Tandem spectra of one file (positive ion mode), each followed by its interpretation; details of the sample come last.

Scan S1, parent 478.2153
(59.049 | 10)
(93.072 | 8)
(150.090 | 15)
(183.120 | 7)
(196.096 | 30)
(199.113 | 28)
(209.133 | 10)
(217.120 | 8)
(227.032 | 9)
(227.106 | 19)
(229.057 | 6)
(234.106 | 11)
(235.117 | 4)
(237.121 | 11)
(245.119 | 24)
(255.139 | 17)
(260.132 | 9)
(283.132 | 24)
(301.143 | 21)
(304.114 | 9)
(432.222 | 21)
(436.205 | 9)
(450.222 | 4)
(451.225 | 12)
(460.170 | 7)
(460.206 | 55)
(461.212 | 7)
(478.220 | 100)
Neutral losses: H2O to 460.206, C2H2O to 436.205. By mass alone: 59.049 C3H7O+. Candidate ion formulas, none certain: C27H32N3O3S+, score 0.11. Eluted at 327 s.

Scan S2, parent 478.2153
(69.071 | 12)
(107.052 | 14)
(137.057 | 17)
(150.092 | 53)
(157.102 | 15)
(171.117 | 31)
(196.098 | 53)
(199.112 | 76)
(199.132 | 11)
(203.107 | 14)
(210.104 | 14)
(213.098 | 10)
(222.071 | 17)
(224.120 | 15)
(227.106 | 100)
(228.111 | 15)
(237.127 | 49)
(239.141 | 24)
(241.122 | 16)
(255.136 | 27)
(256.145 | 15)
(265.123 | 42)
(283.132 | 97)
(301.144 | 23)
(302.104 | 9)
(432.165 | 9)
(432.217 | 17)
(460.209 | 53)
By mass alone: 171.117 C13H15+, 157.102 C12H13+. Eluted at 328 s.

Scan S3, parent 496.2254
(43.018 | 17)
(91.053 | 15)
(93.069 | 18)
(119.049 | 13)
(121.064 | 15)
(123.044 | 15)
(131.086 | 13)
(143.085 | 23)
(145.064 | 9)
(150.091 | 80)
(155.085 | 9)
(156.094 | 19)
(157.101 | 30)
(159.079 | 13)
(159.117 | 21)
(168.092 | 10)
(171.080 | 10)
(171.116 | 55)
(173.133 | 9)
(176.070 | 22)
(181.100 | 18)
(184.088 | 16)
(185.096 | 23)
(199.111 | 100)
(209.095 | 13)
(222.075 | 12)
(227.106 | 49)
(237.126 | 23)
By mass alone: 171.116 C13H15+, 159.117 C12H15+, 157.101 C12H13+, 143.085 C11H11+, 93.069 C7H9+. Eluted at 328 s.

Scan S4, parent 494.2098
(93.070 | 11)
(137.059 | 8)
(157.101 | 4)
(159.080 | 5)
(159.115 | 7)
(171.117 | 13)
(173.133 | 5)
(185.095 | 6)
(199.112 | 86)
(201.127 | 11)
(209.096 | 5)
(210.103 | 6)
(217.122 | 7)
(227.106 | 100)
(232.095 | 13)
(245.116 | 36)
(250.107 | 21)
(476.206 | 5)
By mass alone: 171.117 C13H15+, 93.070 C7H9+. Eluted at 328 s.

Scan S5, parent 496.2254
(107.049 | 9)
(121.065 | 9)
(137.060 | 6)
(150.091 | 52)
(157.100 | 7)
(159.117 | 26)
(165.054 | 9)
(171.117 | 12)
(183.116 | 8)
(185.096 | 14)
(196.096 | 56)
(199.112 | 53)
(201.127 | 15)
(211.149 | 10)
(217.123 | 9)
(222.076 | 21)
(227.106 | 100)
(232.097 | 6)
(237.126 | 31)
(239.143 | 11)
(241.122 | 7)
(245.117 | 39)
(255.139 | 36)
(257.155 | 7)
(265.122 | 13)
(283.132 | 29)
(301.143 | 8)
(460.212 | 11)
By mass alone: 171.117 C13H15+, 159.117 C12H15+, 157.100 C12H13+. Eluted at 329 s.

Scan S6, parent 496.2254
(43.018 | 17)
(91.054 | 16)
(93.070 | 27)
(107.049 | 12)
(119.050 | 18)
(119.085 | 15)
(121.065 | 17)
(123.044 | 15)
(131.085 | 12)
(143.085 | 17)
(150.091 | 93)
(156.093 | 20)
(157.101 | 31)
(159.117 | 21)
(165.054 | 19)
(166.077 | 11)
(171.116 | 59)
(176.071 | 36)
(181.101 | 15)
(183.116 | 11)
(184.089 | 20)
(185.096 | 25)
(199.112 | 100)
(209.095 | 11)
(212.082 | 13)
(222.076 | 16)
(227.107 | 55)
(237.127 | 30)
By mass alone: 171.116 C13H15+, 159.117 C12H15+, 157.101 C12H13+, 143.085 C11H11+, 93.070 C7H9+. Eluted at 329 s.

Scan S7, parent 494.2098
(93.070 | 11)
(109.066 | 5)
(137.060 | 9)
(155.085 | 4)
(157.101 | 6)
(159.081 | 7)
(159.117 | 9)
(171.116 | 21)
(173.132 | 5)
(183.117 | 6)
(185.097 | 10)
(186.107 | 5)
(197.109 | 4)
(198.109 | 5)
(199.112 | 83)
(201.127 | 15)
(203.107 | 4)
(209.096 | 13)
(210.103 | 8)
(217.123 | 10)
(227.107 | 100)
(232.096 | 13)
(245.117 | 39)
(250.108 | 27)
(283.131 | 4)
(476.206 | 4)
By mass alone: 173.132 C13H17+, 171.116 C13H15+, 159.117 C12H15+, 157.101 C12H13+, 93.070 C7H9+. Eluted at 330 s.

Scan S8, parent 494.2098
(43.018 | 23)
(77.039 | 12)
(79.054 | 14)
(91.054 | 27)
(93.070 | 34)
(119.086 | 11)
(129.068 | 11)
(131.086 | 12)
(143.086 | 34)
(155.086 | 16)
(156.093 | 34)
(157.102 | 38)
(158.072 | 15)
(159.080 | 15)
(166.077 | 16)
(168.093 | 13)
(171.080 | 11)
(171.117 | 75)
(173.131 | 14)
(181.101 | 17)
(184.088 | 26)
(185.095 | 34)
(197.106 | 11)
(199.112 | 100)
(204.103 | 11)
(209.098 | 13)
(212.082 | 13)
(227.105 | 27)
By mass alone: 171.117 C13H15+, 157.102 C12H13+, 143.086 C11H11+, 93.070 C7H9+, 91.054 C7H7+. Often a marker: 91.054 (benzyl or tropylium); isomers are possible. Eluted at 330 s.

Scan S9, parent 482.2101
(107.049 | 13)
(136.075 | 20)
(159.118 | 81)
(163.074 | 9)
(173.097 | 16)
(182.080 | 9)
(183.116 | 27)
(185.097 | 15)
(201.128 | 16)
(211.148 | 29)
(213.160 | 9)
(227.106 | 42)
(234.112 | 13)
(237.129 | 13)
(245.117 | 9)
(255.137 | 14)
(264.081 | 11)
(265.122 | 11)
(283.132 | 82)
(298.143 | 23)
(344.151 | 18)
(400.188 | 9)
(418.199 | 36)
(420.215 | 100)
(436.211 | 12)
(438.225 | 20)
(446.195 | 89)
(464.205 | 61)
By mass alone: 159.118 C12H15+. Eluted at 330 s.

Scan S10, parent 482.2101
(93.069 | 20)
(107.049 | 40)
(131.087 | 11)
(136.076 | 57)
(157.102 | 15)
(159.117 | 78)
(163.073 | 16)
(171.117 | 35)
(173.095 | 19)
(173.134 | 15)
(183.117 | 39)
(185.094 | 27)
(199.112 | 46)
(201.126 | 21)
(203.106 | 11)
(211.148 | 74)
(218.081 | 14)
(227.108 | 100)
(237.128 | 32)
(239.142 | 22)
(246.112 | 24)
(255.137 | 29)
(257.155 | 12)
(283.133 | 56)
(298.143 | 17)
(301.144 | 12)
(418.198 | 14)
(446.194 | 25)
By mass alone: 171.117 C13H15+, 159.117 C12H15+, 157.102 C12H13+, 136.076 C8H10NO+, 93.069 C7H9+. Often a marker: 136.076 (tyrosine immonium); isomers are possible. Candidate ion formulas, none certain: C26H32N3O4S+, score 0.10. Eluted at 330 s.

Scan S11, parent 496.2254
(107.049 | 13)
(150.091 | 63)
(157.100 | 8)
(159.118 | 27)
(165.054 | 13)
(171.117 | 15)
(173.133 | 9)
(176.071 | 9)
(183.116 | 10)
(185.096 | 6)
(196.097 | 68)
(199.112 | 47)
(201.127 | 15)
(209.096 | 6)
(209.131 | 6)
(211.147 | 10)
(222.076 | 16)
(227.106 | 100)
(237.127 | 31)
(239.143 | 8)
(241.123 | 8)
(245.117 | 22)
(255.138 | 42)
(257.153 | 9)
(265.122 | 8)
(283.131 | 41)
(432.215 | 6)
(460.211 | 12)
By mass alone: 173.133 C13H17+, 171.117 C13H15+, 107.049 C7H7O+. Eluted at 332 s.

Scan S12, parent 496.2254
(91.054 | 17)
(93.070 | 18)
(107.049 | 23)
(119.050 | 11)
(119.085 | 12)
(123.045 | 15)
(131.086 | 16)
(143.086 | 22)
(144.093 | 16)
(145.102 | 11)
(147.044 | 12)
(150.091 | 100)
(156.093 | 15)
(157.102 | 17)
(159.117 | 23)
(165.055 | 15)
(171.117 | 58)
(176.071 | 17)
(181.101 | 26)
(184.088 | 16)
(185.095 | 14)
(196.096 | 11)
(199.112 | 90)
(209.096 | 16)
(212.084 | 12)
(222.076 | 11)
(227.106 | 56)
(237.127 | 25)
By mass alone: 171.117 C13H15+, 159.117 C12H15+, 157.102 C12H13+, 143.086 C11H11+, 93.070 C7H9+. Eluted at 332 s.

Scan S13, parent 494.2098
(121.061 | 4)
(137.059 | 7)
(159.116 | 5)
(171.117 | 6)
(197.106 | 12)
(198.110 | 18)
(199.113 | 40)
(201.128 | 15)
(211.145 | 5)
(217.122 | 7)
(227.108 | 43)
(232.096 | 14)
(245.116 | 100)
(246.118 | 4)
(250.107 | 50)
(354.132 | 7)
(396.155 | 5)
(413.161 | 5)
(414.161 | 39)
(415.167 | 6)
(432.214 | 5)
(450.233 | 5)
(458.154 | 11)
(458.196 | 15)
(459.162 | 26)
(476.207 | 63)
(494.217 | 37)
By mass alone: 171.117 C13H15+, 159.116 C12H15+. Eluted at 332 s.

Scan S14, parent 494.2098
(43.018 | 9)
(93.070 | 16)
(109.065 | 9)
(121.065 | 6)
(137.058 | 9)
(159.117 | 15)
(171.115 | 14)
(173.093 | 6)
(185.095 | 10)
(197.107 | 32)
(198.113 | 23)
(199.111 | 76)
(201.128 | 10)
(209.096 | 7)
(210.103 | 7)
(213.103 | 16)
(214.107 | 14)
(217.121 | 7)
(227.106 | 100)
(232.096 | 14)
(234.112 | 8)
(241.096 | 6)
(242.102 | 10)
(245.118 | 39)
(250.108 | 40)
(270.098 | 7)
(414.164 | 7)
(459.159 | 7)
By mass alone: 159.117 C12H15+, 121.065 C8H9O+, 109.065 C7H9O+, 93.070 C7H9+, 43.018 C2H3O+. Eluted at 332 s.

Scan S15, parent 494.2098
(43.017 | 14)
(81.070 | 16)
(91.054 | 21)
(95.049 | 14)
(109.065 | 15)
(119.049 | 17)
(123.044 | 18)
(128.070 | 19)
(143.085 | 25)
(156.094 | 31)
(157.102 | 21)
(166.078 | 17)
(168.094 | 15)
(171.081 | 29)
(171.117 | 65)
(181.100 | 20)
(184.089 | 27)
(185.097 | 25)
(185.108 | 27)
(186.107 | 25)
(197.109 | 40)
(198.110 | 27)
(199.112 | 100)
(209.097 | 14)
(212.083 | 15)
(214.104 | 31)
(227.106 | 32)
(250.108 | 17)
By mass alone: 171.117 C13H15+, 143.085 C11H11+, 91.054 C7H7+, 81.070 C6H9+, 43.017 C2H3O+. Often a marker: 91.054 (benzyl or tropylium); isomers are possible. Eluted at 332 s.

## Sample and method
Sample origin: Penicillium atrosanguineum
Instrument: 6545 Q-TOF LC/MS
Preparation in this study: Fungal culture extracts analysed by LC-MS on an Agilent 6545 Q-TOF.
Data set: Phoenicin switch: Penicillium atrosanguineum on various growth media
